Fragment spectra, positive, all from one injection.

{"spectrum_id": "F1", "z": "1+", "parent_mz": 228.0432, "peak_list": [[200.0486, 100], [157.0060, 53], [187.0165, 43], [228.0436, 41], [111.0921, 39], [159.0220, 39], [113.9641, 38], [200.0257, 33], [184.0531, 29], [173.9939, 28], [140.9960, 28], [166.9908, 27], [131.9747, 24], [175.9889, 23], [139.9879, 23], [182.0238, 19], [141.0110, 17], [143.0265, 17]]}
Likely iron adduct ion: FeC7H17O3Na+. (p = 0.82). RT = 10.4 min

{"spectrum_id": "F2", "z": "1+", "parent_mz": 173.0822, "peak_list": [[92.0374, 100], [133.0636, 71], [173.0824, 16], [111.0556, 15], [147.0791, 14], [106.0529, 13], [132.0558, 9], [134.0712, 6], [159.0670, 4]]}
Small ions: 132.0558 C7H6N3+. RT = 8.8 min

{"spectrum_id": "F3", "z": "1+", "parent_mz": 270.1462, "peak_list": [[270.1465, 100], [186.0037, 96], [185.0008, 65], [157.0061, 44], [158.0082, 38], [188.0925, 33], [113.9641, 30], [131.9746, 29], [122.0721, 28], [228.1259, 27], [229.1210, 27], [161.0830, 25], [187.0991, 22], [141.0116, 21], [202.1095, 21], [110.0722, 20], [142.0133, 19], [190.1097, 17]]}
Small ions: 161.0830 C8H9N4+. RT = 13.1 min

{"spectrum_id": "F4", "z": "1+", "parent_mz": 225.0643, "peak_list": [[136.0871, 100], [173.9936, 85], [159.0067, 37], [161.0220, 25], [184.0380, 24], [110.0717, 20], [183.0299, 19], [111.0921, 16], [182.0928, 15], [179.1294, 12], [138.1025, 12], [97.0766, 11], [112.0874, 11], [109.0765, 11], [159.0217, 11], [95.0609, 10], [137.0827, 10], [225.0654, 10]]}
Small ions: 137.0827 C6H9N4+, 111.0921 C6H11N2+, 110.0717 C5H8N3+, 97.0766 C5H9N2+, 95.0609 C5H7N2+. Often a marker: 110.0717 (histidine immonium); isomers are possible. RT = 9.6 min

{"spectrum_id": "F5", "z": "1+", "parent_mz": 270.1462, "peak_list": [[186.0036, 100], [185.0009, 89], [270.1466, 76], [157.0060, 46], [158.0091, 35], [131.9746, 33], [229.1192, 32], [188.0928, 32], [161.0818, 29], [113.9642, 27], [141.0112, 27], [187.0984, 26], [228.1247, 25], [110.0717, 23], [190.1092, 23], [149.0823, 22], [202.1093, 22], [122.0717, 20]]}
Small ions: 161.0818 C7H13O4+, 149.0823 C7H9N4+, 110.0717 C5H8N3+. Often a marker: 110.0717 (histidine immonium); isomers are possible. RT = 13.7 min

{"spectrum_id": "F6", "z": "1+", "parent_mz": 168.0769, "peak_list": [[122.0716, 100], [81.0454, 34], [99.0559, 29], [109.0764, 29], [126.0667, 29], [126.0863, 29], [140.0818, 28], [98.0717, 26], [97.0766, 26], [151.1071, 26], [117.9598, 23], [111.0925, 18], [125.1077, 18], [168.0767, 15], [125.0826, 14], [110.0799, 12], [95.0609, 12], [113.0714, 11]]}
Losses from the precursor: CO to 140.0818, C2H2O to 126.0667. Small ions: 140.0818 C6H10N3O+, 126.0667 C5H8N3O+, 113.0714 C5H9N2O+, 109.0764 C6H9N2+, 99.0559 C4H7N2O+, 98.0717 C4H8N3+, 97.0766 C5H9N2+, 95.0609 C5H7N2+, 81.0454 C4H5N2+. RT = 12.3 min

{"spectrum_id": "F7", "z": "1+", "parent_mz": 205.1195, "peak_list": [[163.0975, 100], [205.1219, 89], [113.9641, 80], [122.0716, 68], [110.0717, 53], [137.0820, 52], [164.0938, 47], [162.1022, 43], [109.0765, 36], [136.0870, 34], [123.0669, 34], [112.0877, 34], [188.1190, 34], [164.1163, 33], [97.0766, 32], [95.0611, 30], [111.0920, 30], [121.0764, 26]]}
Small ions: 164.0938 C7H10N5+, 123.0669 C5H7N4+, 112.0877 C5H10N3+, 111.0920 C6H11N2+, 110.0717 C5H8N3+, 97.0766 C5H9N2+. Often a marker: 110.0717 (histidine immonium); isomers are possible. RT = 11.3 min

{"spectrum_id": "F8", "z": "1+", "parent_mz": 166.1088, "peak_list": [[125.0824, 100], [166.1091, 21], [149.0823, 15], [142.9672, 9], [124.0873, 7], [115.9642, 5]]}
Losses from the precursor: NH3 to 149.0823. Small ions: 149.0823 C7H9N4+, 125.0824 C5H9N4+. RT = 6.3 min

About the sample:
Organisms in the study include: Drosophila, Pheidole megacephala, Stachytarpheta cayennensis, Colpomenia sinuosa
Acquired on: Q Exactive
Preparation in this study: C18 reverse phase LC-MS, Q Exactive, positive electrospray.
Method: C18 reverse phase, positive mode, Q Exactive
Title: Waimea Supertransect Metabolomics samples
